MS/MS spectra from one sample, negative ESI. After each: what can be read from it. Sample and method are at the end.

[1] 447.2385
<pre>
161.0242 (Intensität 100) C9H5O3-
279.2330 (Intensität 29) C18H31O2-
285.2063 (Intensität 21) C16H29O4-
135.0447 (Intensität 18) C8H7O2-
133.0292 (Intensität 15) C8H5O2-
447.2371 (Intensität 13) precursor
</pre>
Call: The ion is C25H35O7-. This scan alone may not settle the call. Estimated probability 0.95. Observed at 334 s. Energy setting: 30.

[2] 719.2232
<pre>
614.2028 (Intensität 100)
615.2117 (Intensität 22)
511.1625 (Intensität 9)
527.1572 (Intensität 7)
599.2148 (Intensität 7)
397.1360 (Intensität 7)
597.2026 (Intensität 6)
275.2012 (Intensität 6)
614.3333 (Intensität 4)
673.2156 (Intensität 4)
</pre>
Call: Tentative formulas, best first: C34H40ClN2O13-, score 0.13. Observed at 368 s. Energy setting: 30.

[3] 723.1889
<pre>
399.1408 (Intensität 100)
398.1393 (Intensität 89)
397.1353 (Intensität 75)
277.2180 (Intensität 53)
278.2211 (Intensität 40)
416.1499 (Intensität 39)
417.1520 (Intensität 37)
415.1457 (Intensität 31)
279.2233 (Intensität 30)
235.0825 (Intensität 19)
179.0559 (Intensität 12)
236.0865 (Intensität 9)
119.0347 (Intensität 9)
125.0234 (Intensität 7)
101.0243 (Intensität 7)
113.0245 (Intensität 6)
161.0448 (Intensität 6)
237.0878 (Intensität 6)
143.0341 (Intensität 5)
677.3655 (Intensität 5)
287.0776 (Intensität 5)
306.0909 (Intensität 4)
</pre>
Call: Small ions: 113.0245 C5H5O3-, 101.0243 C4H5O3-. The spectrum may be mixed. Observed at 380 s. Energy setting: 30.

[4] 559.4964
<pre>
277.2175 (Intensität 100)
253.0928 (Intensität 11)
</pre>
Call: Reads as multiply charged ion. Another ion of the same compound would help confirm this. Estimated probability 0.90. The spectrum may be mixed. Observed at 389 s. Energy setting: 30.

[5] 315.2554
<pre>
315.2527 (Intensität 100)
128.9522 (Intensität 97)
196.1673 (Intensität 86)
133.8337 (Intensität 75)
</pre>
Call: Ion formula probably C18H35O4-. Observed at 354 s. Energy setting: 30.

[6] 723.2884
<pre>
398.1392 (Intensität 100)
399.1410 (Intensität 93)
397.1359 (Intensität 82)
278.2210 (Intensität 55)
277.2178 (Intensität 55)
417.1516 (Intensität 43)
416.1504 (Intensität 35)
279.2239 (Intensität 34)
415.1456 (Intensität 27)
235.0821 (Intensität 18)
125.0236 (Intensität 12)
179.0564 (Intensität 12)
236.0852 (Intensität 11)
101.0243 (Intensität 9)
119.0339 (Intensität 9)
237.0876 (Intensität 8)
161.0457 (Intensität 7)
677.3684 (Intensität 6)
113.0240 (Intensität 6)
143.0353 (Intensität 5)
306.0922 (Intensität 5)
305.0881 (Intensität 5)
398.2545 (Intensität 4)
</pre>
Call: Small ions: 113.0240 C5H5O3-, 101.0243 C4H5O3-. The spectrum may be mixed. Observed at 378 s. Energy setting: 30.

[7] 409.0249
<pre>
314.0433 (Intensität 100) C16H10O7-•
299.0210 (Intensität 52)
</pre>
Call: C17H13O10S-; most likely C17H14O10S as [M-H]-. No structure assigned. Class: Flavonoids. Estimated probability 0.99. Observed at 362 s. Energy setting: 30.

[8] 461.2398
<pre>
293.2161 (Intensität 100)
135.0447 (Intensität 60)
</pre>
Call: Ion formula probably C22H37O10-. This scan alone may not settle the call. Observed at 360 s. Energy setting: 30.

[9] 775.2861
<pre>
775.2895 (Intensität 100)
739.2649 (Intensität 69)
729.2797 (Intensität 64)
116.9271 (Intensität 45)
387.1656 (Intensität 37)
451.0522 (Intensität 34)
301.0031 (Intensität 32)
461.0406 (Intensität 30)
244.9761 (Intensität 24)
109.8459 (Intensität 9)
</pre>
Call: Mass differences fit 2 H2O to 739.2649, CH2O2 to 729.2797. Observed at 373 s. Energy setting: 30.

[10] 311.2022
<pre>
149.0966 (Intensität 100) C10H13O-
311.2009 (Intensität 5) precursor
</pre>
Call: C21H27O2-; most likely C21H28O2 as [M-H]-. No structure assigned. Class: Benzene and substituted derivatives. Estimated probability 1.00. Observed at 386 s. Energy setting: 30.
Structure candidates for C21H28O2 [M-H]-, most likely first: 4-tert-butyl-2-[(5-tert-butyl-2-hydroxyphenyl)methyl]phenol, CC(C)(C)c1ccc(O)c(Cc2cc(C(C)(C)C)ccc2O)c1, p=0.07; Cc1ccc(C(C)C)c(O)c1Cc1c(C)ccc(C(C)C)c1O, p=0.07; 2-tert-butyl-6-[(3-tert-butyl-2-hydroxyphenyl)methyl]phenol, CC(C)(C)c1cccc(Cc2cccc(C(C)(C)C)c2O)c1O, p=0.05; 4-butan-2-yl-2-[(5-butan-2-yl-2-hydroxyphenyl)methyl]phenol, CCC(C)c1ccc(O)c(Cc2cc(C(C)CC)ccc2O)c1, p=0.04; Cc1cc(Cc2cc(C)c(C(C)C)cc2O)c(O)cc1C(C)C, p=0.03; other, p=0.74

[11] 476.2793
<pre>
279.2334 (Intensität 100) C18H31O2-
</pre>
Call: C23H43NO7P-; most likely C23H44NO7P as [M-H]-. No structure assigned. Class: Glycerophospholipids. This scan alone may not settle the call. Estimated probability 0.93. Observed at 404 s. Energy setting: 30.

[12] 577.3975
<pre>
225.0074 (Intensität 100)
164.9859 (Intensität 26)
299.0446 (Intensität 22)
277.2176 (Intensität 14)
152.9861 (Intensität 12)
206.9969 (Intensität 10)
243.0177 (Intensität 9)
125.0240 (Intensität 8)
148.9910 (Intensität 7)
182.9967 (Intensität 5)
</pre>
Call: Reads as multiply charged ion. Another ion of the same compound would help confirm this. Estimated probability 0.90. The spectrum may be mixed. Observed at 405 s. Energy setting: 30.

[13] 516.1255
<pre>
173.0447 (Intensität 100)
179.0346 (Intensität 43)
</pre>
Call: Tentatively 3,4-di-O-caffeoylquinic acid, O=C(C=Cc1ccc(O)c(O)c1)OC1CC(O)(C(=O)O)CC(O)C1OC(=O)C=Cc1ccc(O)c(O)c1 (C25H24O12, [M-H]-). What was isolated is the M+1 isotope of that ion. Estimated probability 0.68. Observed at 369 s. Energy setting: 30.

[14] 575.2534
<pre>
575.2545 (Intensität 100) precursor
225.0074 (Intensität 17) C6H9O7S-
206.9951 (Intensität 5)
299.0475 (Intensität 5)
182.9969 (Intensität 4) C4H7O6S-
</pre>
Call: Ion formula probably C27H43O11S-. Estimated probability 0.68. Observed at 384 s. Energy setting: 30.

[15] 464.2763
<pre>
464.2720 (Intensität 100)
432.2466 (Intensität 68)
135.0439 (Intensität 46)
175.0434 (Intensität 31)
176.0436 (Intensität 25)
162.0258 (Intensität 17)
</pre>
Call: Ion formula probably C26H39O7-. What was isolated is the M+1 isotope of that ion. Observed at 366 s. Energy setting: 30.

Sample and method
Source: Ipomoea batatas
MS platform: Shimadzu LCMS-9030
Study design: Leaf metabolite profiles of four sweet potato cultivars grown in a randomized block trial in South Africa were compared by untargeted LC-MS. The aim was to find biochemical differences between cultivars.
Method: reversed-phase C18, negative mode, Shimadzu LCMS-9030 qTOF
Extract: 80% methanol
Material: leaves
Strain: Bellevue
This injection: chromatography: Reversed phase; Shim pack Velox C18 (100 x 2.1 mm, 2.7 um)
Data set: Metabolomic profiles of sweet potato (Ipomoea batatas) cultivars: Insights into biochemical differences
